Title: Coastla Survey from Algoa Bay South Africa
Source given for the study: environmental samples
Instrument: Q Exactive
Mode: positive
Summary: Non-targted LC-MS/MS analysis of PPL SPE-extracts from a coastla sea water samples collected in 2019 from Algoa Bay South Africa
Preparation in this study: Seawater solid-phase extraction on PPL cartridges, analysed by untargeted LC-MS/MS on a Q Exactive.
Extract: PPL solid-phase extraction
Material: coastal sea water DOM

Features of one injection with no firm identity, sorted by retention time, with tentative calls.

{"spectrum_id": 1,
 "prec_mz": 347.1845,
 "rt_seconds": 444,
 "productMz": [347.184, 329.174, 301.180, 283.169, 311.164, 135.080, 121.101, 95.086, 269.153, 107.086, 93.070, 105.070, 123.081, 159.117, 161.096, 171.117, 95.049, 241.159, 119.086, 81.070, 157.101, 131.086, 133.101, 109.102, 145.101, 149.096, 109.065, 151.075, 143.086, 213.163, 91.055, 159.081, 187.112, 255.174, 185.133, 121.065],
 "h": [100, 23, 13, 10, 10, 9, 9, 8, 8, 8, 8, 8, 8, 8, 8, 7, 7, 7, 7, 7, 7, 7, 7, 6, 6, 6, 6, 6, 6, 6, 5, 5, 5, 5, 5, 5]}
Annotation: Mass differences fit H2O to 329.174, 2 H2O to 311.164, CH2O2 to 301.180, CH2O2 + H2O to 283.169. Low-mass fragments fit 171.117 C13H15+, 161.096 C11H13O+, 159.117 C12H15+, 157.101 C12H13+, 149.096 C10H13O+, 145.101 C11H13+, 143.086 C11H11+, 135.080 C9H11O+, 133.101 C10H13+, 131.086 C10H11+, 123.081 C8H11O+, 121.101 C9H13+, 121.065 C8H9O+, 119.086 C9H11+, 109.102 C8H13+, 109.065 C7H9O+, 107.086 C8H11+, 105.070 C8H9+, 95.086 C7H11+, 95.049 C6H7O+, 93.070 C7H9+, 91.055 C7H7+, 81.070 C6H9+.

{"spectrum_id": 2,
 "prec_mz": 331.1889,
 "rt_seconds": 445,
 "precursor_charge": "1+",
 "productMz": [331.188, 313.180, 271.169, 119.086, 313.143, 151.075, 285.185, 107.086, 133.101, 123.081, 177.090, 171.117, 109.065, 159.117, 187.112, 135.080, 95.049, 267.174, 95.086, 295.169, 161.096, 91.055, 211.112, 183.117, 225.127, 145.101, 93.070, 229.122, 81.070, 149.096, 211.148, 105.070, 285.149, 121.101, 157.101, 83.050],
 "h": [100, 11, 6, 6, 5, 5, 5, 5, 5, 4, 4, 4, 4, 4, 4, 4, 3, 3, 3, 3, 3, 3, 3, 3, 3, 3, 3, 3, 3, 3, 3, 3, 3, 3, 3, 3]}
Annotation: Mass differences fit H2O to 313.180, CH2O2 to 285.185, C2H4O2 to 271.169, CH2O2 + H2O to 267.174. Low-mass fragments fit 171.117 C13H15+, 159.117 C12H15+, 149.096 C10H13O+, 135.080 C9H11O+, 133.101 C10H13+, 123.081 C8H11O+, 121.101 C9H13+, 119.086 C9H11+, 109.065 C7H9O+, 107.086 C8H11+, 105.070 C8H9+, 95.086 C7H11+, 95.049 C6H7O+, 93.070 C7H9+, 91.055 C7H7+, 83.050 C5H7O+, 81.070 C6H9+.

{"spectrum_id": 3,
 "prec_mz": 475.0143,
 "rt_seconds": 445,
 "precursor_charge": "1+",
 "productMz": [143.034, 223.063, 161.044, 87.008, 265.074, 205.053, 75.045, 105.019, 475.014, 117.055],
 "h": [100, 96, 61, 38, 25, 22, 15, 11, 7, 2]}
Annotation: Likely metal adduct ion.

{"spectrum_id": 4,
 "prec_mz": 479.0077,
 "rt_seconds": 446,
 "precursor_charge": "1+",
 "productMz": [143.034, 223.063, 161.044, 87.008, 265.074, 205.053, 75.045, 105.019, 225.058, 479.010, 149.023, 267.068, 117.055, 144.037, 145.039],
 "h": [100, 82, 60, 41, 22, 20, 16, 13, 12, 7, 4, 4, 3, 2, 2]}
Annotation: Low-mass fragments fit 143.034 C6H7O4+, 105.019 C3H5O4+, 87.008 C3H3O3+, 75.045 C3H7O2+. Tentative formulas, best first: C19H16BrN2O8+ (87% of fragment height).

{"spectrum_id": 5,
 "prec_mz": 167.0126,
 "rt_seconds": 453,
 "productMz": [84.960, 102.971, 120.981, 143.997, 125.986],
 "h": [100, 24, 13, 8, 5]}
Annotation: Likely inorganic or metal-containing ion.

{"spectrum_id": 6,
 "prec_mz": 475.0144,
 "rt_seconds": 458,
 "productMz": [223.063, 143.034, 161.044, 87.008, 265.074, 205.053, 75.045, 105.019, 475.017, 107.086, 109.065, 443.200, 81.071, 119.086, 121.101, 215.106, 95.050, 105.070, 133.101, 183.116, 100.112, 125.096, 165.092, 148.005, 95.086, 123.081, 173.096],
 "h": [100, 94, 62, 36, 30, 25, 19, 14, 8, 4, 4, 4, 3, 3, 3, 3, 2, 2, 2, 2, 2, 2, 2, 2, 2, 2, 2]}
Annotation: Likely metal adduct ion.

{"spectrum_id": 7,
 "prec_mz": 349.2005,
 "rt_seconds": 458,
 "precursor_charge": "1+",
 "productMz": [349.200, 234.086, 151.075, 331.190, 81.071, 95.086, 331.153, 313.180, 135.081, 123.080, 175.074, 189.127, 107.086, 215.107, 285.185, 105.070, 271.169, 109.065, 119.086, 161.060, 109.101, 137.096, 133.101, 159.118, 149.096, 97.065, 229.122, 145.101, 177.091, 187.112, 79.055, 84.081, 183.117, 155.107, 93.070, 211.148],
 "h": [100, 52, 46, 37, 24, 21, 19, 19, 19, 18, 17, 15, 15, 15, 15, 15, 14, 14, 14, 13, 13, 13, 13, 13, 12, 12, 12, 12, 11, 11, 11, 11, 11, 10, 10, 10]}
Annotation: Mass differences fit H2O to 331.190, 2 H2O to 313.180, CH2O2 + H2O to 285.185. Low-mass fragments fit 159.118 C12H15+, 155.107 C9H15O2+, 149.096 C10H13O+, 137.096 C9H13O+, 135.081 C9H11O+, 133.101 C10H13+, 123.080 C8H11O+, 119.086 C9H11+, 109.101 C8H13+, 109.065 C7H9O+, 107.086 C8H11+, 105.070 C8H9+, 97.065 C6H9O+, 95.086 C7H11+, 93.070 C7H9+, 84.081 C5H10N+, 81.071 C6H9+, 79.055 C6H7+.

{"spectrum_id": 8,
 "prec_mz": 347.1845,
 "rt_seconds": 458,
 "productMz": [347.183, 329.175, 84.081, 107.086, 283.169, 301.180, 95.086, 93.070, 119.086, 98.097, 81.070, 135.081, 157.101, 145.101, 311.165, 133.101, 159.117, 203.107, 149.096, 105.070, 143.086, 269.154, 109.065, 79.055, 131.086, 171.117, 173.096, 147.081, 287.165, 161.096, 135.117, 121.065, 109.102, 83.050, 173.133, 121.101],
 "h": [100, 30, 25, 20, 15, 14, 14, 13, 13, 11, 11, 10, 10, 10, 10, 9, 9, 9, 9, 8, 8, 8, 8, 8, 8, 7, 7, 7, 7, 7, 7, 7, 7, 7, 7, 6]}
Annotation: Mass differences fit H2O to 329.175, 2 H2O to 311.165, CH2O2 to 301.180, CH2O2 + H2O to 283.169. Low-mass fragments fit 173.133 C13H17+, 171.117 C13H15+, 159.117 C12H15+, 145.101 C11H13+, 143.086 C11H11+, 135.117 C10H15+, 135.081 C9H11O+, 133.101 C10H13+, 131.086 C10H11+, 121.101 C9H13+, 121.065 C8H9O+, 119.086 C9H11+, 109.102 C8H13+, 109.065 C7H9O+, 107.086 C8H11+, 105.070 C8H9+, 98.097 C6H12N+, 95.086 C7H11+, 93.070 C7H9+, 84.081 C5H10N+, 83.050 C5H7O+, 81.070 C6H9+, 79.055 C6H7+.

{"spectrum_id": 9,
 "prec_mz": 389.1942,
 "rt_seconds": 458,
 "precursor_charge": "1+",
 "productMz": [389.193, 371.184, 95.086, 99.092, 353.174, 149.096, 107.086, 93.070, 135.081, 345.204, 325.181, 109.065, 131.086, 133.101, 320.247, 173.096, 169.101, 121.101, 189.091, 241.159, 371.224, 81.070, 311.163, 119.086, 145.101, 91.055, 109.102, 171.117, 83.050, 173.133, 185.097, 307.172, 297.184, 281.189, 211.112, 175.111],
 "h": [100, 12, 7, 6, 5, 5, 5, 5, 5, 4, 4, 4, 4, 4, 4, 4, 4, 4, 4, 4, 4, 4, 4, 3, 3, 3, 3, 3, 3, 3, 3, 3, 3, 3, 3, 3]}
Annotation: Mass differences fit H2O to 371.184, 2 H2O to 353.174, CO2 to 345.204. Low-mass fragments fit 173.133 C13H17+, 171.117 C13H15+, 169.101 C13H13+, 149.096 C10H13O+, 145.101 C11H13+, 135.081 C9H11O+, 133.101 C10H13+, 131.086 C10H11+, 121.101 C9H13+, 119.086 C9H11+, 109.102 C8H13+, 109.065 C7H9O+, 107.086 C8H11+, 99.092 C5H11N2+, 95.086 C7H11+, 93.070 C7H9+, 91.055 C7H7+, 83.050 C5H7O+, 81.070 C6H9+.

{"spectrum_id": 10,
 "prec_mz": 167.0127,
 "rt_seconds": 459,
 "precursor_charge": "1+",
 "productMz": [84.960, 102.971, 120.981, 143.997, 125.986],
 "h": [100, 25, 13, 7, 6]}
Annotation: Likely inorganic or metal-containing ion.

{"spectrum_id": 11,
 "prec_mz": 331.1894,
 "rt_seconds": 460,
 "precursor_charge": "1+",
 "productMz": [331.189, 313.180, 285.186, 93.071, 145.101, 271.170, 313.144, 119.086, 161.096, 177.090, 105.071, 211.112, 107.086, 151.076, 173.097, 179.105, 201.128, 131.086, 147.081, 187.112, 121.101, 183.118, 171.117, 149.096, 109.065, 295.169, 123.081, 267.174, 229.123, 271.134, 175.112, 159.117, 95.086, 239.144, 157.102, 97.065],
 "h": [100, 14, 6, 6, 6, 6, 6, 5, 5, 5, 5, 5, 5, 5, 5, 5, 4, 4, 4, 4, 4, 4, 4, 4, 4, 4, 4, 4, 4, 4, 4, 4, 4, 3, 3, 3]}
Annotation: Mass differences fit H2O to 313.180, 2 H2O to 295.169, CH2O2 to 285.186, C2H4O2 to 271.170. Low-mass fragments fit 171.117 C13H15+, 159.117 C12H15+, 157.102 C12H13+, 151.076 C9H11O2+, 149.096 C10H13O+, 145.101 C11H13+, 131.086 C10H11+, 123.081 C8H11O+, 121.101 C9H13+, 119.086 C9H11+, 109.065 C7H9O+, 107.086 C8H11+, 105.071 C8H9+, 97.065 C6H9O+, 95.086 C7H11+.

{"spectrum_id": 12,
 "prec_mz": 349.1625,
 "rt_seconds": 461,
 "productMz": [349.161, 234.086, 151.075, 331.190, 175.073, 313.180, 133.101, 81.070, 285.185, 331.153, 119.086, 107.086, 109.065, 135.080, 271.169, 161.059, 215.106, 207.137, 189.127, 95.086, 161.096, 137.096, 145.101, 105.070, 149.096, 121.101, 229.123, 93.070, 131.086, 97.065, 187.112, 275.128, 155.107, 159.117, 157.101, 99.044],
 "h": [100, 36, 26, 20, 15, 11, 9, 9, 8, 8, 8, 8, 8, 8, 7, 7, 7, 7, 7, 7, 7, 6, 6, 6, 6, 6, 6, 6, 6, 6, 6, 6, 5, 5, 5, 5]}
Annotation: Ion formula probably C17H26NaO6+. This ion alone may not settle the call.
Peak formulas, by exact mass: 349.161 = C17H26NaO6+ precursor; 331.153 = C17H24NaO5+ loss of H2O; 275.128 = C16H19O4+ loss of CH7NaO2; 234.086 = C11H15NaO4+•; 229.123 = C15H17O2+ loss of C2H9NaO4; 215.106 = C14H15O2+ loss of C3H11NaO4; 207.137 = C13H19O2+ loss of C4H7NaO4; 189.127 = C13H17O+ loss of C4H9NaO5; 187.112 = C13H15O+ loss of C4H11NaO5; 175.073 = C9H12NaO2+ loss of C8H14O4; 161.096 = C11H13O+ loss of C6H13NaO5; 161.059 = C10H9O2+ loss of C7H17NaO4; 159.117 = C12H15+ loss of C5H11NaO6; 157.101 = C12H13+ loss of C5H13NaO6; 155.107 = C9H15O2+ loss of C8H11NaO4; 151.075 = C9H11O2+ loss of C8H15NaO4; 149.096 = C10H13O+; 145.101 = C11H13+; 137.096 = C9H13O+; 135.080 = C9H11O+; 133.101 = C10H13+; 131.086 = C10H11+; 121.101 = C9H13+; 119.086 = C9H11+; 109.065 = C7H9O+; 107.086 = C8H11+; 105.070 = C8H9+; 99.044 = C5H7O2+; 97.065 = C6H9O+; 95.086 = C7H11+; 93.070 = C7H9+; 81.070 = C6H9+

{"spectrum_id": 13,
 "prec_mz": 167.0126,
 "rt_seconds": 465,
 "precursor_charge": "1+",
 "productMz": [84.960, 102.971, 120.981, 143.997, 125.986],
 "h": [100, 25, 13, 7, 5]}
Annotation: Likely inorganic or metal-containing ion.

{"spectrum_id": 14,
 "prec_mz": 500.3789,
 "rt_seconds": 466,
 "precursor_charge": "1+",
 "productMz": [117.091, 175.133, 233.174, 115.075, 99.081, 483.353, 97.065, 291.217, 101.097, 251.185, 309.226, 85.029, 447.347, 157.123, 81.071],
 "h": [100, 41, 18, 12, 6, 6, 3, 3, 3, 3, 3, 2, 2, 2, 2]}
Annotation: [M+NH4]+ of C24H50O9, probably PPG (8), CC(O)COC(C)COC(C)COC(C)COC(C)COC(C)COC(C)COC(C)CO.
Peak formulas, by exact mass: 483.353 = C24H51O9+ loss of NH3; 233.174 = C12H25O4+; 175.133 = C9H19O3+; 117.091 = C6H13O2+; 115.075 = C6H11O2+; 99.081 = C6H11O+
Candidates for C24H50O9 [M+NH4]+, with the chance of each: PPG (8), CC(O)COC(C)COC(C)COC(C)COC(C)COC(C)COC(C)COC(C)CO 0.76; OCCCOCCCOCCCOCCCOCCCOCCCOCCCOCCCO 0.05; CC(O)COC(C)COC(C)COC(C)COCC(C)OCC(C)OCC(C)OCC(C)O 0.04; not listed 0.15

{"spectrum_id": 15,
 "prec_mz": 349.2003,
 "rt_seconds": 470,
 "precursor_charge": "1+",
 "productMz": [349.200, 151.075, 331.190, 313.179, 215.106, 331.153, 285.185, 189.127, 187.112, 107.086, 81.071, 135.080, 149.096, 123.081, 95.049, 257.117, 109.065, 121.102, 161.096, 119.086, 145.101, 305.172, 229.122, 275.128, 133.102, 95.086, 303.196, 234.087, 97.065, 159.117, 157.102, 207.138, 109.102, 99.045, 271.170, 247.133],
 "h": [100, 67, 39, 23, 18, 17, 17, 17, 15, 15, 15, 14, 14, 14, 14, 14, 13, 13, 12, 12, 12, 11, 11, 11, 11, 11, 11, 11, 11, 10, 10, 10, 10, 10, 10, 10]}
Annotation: Likely formula C20H28O5 ([M+H]+, ion C20H29O5+).
Peak formulas, by exact mass: 349.200 = C20H29O5+ precursor; 331.190 = C20H27O4+ loss of H2O; 303.196 = C19H27O3+ loss of CH2O2; 285.185 = C19H25O2+ loss of CH2O2 + H2O; 275.128 = C16H19O4+ loss of C4H10O; 271.170 = C18H23O2+ loss of C2H6O3; 247.133 = C15H19O3+ loss of C5H10O2; 229.122 = C15H17O2+ loss of C5H12O3; 215.106 = C14H15O2+ loss of C6H14O3; 207.138 = C13H19O2+ loss of C7H10O3; 189.127 = C13H17O+ loss of C7H12O4; 187.112 = C13H15O+ loss of C7H14O4; 161.096 = C11H13O+ loss of C9H16O4; 159.117 = C12H15+ loss of C8H14O5; 157.102 = C12H13+ loss of C8H16O5; 151.075 = C9H11O2+ loss of C11H18O3; 149.096 = C10H13O+; 145.101 = C11H13+; 135.080 = C9H11O+; 133.102 = C10H13+; 123.081 = C8H11O+; 121.102 = C9H13+; 119.086 = C9H11+; 109.102 = C8H13+; 109.065 = C7H9O+; 107.086 = C8H11+; 99.045 = C5H7O2+; 97.065 = C6H9O+; 95.086 = C7H11+; 95.049 = C6H7O+; 81.071 = C6H9+
